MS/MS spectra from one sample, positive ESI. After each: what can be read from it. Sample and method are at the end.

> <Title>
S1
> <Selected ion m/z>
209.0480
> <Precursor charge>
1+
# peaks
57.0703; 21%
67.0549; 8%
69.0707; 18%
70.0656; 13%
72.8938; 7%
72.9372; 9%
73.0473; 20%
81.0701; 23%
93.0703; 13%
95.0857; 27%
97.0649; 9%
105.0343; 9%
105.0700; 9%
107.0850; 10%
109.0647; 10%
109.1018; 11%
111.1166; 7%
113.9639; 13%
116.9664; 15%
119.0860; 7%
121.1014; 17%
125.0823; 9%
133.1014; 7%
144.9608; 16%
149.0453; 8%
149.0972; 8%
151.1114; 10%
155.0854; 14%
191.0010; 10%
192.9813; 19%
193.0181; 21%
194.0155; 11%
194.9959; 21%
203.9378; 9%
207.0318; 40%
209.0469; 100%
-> Reads as siloxane background ion. A better scan would help confirm this. Estimated probability 0.93. It comes off at 14.8 min.

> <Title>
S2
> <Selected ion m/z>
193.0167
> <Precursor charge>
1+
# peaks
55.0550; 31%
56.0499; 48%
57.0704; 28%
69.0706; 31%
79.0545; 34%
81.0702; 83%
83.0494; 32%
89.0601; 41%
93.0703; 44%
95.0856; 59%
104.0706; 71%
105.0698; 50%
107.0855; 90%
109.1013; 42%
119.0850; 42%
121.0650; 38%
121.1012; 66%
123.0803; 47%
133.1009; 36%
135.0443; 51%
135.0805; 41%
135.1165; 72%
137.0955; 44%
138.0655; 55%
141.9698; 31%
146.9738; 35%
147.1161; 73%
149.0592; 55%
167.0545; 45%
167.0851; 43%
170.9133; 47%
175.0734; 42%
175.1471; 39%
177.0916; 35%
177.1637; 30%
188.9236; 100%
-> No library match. Formula: undetermined. Small ions: 89.0601 C4H9O2+, 83.0494 C5H7O+, 57.0704 C4H9+. Often a marker: 89.0601 (polyethylene glycol unit); isomers are possible. It comes off at 14.8 min.

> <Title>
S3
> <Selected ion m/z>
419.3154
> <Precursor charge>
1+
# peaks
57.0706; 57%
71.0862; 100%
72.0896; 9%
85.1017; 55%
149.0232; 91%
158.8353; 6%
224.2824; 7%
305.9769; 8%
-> C26H43O4+; most likely C26H42O4 as [M+H]+. No structure assigned. Estimated probability 0.98. It comes off at 14.9 min.
Structure candidates for C26H42O4 [M+H]+, most likely first: Diisononyl phthalate, CC(C)CCCCCCOC(=O)c1ccccc1C(=O)OCCCCCCC(C)C, p=0.30; Bis(3,5,5-trimethylhexyl) phthalate, CC(CCOC(=O)c1ccccc1C(=O)OCCC(C)CC(C)(C)C)CC(C)(C)C, p=0.05; bis(2,4-dimethylheptyl) benzene-1,2-dicarboxylate, CCCC(C)CC(C)COC(=O)c1ccccc1C(=O)OCC(C)CC(C)CCC, p=0.03; not listed, p=0.62
Peaks: 57.0706 C4H9+; 71.0862 C5H11+; 85.1017 C6H13+; 149.0232 C8H5O3+

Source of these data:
Source given for the study: environmental samples
Mass spectrometer: Q Exactive HF
Study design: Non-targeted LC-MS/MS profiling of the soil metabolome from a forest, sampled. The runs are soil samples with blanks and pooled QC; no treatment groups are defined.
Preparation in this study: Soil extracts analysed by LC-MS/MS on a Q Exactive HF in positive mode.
Material: forest soil
Setting: forest
Method: positive mode LC-MS/MS, Q Exactive HF
Study: Tuebingen Forest Soil Meta-Metabolome
